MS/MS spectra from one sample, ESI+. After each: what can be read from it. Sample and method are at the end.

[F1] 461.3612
149.023 100 C8H5O3+
167.033 3
Interpretation: Tentatively 1-O-decyl 2-O-(9-methyldecyl) benzene-1,2-dicarboxylate, CCCCCCCCCCOC(=O)c1ccccc1C(=O)OCCCCCCCCC(C)C or a related isomer (C29H48O4, [M+H]+). Likely class: Benzene and substituted derivatives. Retention 3058 s.
Candidates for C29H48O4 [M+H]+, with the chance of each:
- 1-O-decyl 2-O-undecyl benzene-1,2-dicarboxylate, CCCCCCCCCCCOC(=O)c1ccccc1C(=O)OCCCCCCCCCC: 25%
- CCCCCCCCCCCCCCOC(=O)c1ccccc1C(=O)OC(C(C)C)C(C)C: 4%
- 2-O-heptan-2-yl 1-O-tetradecyl benzene-1,2-dicarboxylate, CCCCCCCCCCCCCCOC(=O)c1ccccc1C(=O)OC(C)CCCCC: 3%
- 1-O-decyl 2-O-(9-methyldecyl) benzene-1,2-dicarboxylate, CCCCCCCCCCOC(=O)c1ccccc1C(=O)OCCCCCCCCC(C)C: 3%
- other: 65%

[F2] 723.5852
102.091 4 C5H12NO+
123.116 3
146.982 4
184.169 24 C11H22NO+
202.107 6 C9H16NO4+
283.263 4
302.196 18 C15H28NO5+
324.215 2
340.321 94 C21H42NO2+
366.336 5 C23H44NO2+
422.398 4
583.467 7 C33H63N2O6+
623.498 27 C36H67N2O6+
723.587 100 C42H79N2O7+ precursor
Interpretation: Best ion formula, uncertain: C42H79N2O7+. Retention 3060 s.

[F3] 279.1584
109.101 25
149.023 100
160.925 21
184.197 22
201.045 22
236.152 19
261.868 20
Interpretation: Mass differences fit HNCO to 236.152. Small ions: 109.101 C8H13+. Formula candidates: C16H23O4+ 0.11. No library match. Retention 3080 s.

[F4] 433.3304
95.084 4
98.984 48
101.878 3
149.023 100 C8H5O3+
149.137 3
192.050 3
208.954 4
210.950 9
244.903 3
308.223 3
311.758 3
313.078 3
343.998 4
375.428 3
Interpretation: Best ion formula, uncertain: C27H45O4+. Retention 3093 s.
Candidates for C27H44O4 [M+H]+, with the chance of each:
- 2-O-decyl 1-O-nonyl benzene-1,2-dicarboxylate, CCCCCCCCCCOC(=O)c1ccccc1C(=O)OCCCCCCCCC: 16%
- other: 84%

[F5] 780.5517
146.982 18 C2H5NaO4P+
184.073 100
260.992 7
575.502 8
597.484 27
721.476 15 C39H71NaO8P+
780.548 9 C42H80NNaO8P+ precursor
Interpretation: Best ion formula, uncertain: C42H80NNaO8P+. Likely class: Glycerophospholipids. Retention 3108 s.

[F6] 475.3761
99.924 3
99.927 3
101.905 3
115.932 4
123.117 5 C9H15+
149.023 100 C8H5O3+
425.414 5
438.938 4
448.874 3
Interpretation: Best ion formula, uncertain: C30H51O4+. Likely class: Benzene and substituted derivatives. Retention 3116 s.
Candidates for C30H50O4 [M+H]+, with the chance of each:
- Diundecyl phthalate, CCCCCCCCCCCOC(=O)c1ccccc1C(=O)OCCCCCCCCCCC: 30%
- other: 70%

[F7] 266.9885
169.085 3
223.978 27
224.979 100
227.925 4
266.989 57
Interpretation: Reads as inorganic or metal-containing ion. Retention 3117 s.

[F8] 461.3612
149.023 100 C8H5O3+
167.032 3
Interpretation: Best ion formula, uncertain: C29H49O4+. Likely class: Benzene and substituted derivatives. Retention 3121 s.
Candidates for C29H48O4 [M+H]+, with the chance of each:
- 1-O-decyl 2-O-undecyl benzene-1,2-dicarboxylate, CCCCCCCCCCCOC(=O)c1ccccc1C(=O)OCCCCCCCCCC: 16%
- 1-O-decyl 2-O-(9-methyldecyl) benzene-1,2-dicarboxylate, CCCCCCCCCCOC(=O)c1ccccc1C(=O)OCCCCCCCCC(C)C: 8%
- 1-O-hexadecyl 2-O-(3-methylbutyl) benzene-1,2-dicarboxylate, CCCCCCCCCCCCCCCCOC(=O)c1ccccc1C(=O)OCCC(C)C: 5%
- 2-O-heptan-2-yl 1-O-tetradecyl benzene-1,2-dicarboxylate, CCCCCCCCCCCCCCOC(=O)c1ccccc1C(=O)OC(C)CCCCC: 4%
- CCCCCCCCCCCCCOC(=O)c1ccccc1C(=O)OC(C)CCCC(C)C: 4%
- other: 63%

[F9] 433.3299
95.085 3
98.984 43
109.101 3
149.023 100 C8H5O3+
208.954 6
210.951 5
257.037 3
269.150 4
326.011 3
341.194 3
357.886 3
420.417 3
Interpretation: Best ion formula, uncertain: C27H45O4+. Retention 3156 s.
Candidates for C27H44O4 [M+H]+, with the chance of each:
- 2-O-decyl 1-O-nonyl benzene-1,2-dicarboxylate, CCCCCCCCCCOC(=O)c1ccccc1C(=O)OCCCCCCCCC: 16%
- other: 84%

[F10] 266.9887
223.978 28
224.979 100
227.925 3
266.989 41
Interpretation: Reads as inorganic or metal-containing ion. Retention 3179 s.

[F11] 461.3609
123.117 2
147.176 2
149.023 100 C8H5O3+
411.396 2
Interpretation: Best ion formula, uncertain: C29H49O4+. Likely class: Benzene and substituted derivatives. Retention 3180 s.
Candidates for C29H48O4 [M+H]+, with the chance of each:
- 1-O-decyl 2-O-undecyl benzene-1,2-dicarboxylate, CCCCCCCCCCCOC(=O)c1ccccc1C(=O)OCCCCCCCCCC: 20%
- 1-O-decyl 2-O-(9-methyldecyl) benzene-1,2-dicarboxylate, CCCCCCCCCCOC(=O)c1ccccc1C(=O)OCCCCCCCCC(C)C: 6%
- 1-O-hexadecyl 2-O-(3-methylbutyl) benzene-1,2-dicarboxylate, CCCCCCCCCCCCCCCCOC(=O)c1ccccc1C(=O)OCCC(C)C: 5%
- 2-O-(8-methylnonyl) 1-O-undecyl benzene-1,2-dicarboxylate, CCCCCCCCCCCOC(=O)c1ccccc1C(=O)OCCCCCCCC(C)C: 4%
- 2-O-hexan-3-yl 1-O-pentadecyl benzene-1,2-dicarboxylate, CCCCCCCCCCCCCCCOC(=O)c1ccccc1C(=O)OC(CC)CCC: 4%
- other: 61%

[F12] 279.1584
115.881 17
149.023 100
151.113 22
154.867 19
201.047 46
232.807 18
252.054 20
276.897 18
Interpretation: Likely formula C16H22O4 ([M+H]+, ion C16H23O4+). Retention 3204 s.

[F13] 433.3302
95.086 4
98.984 47
149.023 100 C8H5O3+
158.067 3
208.953 5
210.949 8
261.837 3
263.750 3
281.217 3
303.175 3
Interpretation: Best ion formula, uncertain: C27H45O4+. Retention 3218 s.
Candidates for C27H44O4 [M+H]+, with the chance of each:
- 2-O-decyl 1-O-nonyl benzene-1,2-dicarboxylate, CCCCCCCCCCOC(=O)c1ccccc1C(=O)OCCCCCCCCC: 16%
- other: 84%

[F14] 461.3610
95.086 2
149.023 100 C8H5O3+
167.033 3
368.264 2
411.392 4
Interpretation: Likely formula C29H48O4 ([M+H]+, ion C29H49O4+). Likely class: Benzene and substituted derivatives. Retention 3243 s.
Candidates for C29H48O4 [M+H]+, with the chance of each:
- 1-O-decyl 2-O-undecyl benzene-1,2-dicarboxylate, CCCCCCCCCCCOC(=O)c1ccccc1C(=O)OCCCCCCCCCC: 16%
- 2-henicosoxycarbonylbenzoic acid, CCCCCCCCCCCCCCCCCCCCCOC(=O)c1ccccc1C(=O)O: 10%
- 2-O-heptan-2-yl 1-O-tetradecyl benzene-1,2-dicarboxylate, CCCCCCCCCCCCCCOC(=O)c1ccccc1C(=O)OC(C)CCCCC: 3%
- other: 71%

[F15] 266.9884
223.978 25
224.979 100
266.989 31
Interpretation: Reads as inorganic or metal-containing ion. Retention 3247 s.

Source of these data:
Species: Papio anubis
Instrument: LTQ Orbitrap Velos (Thermo Scientific)
Study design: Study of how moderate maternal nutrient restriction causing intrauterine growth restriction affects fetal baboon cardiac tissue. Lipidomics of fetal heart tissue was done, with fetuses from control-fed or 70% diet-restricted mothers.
Material: fetal cardiac tissue
Data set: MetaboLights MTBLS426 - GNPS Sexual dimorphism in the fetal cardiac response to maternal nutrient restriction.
Tags: Papio anubis
